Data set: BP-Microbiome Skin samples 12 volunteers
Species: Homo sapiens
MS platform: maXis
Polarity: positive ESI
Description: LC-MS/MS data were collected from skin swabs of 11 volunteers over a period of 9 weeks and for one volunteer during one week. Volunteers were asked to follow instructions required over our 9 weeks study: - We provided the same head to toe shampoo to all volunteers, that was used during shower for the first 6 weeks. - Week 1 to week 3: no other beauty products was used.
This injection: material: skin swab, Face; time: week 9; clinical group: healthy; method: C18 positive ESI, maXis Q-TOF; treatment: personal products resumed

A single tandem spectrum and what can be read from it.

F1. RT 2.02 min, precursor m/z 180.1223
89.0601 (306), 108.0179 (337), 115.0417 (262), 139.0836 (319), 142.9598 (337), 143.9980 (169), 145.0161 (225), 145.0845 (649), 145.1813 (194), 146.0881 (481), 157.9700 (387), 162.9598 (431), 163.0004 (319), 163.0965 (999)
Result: Losses from the precursor: NH3 to 163.0965, H2O + NH3 to 145.0845. Small ions: 89.0601 C4H9O2+.
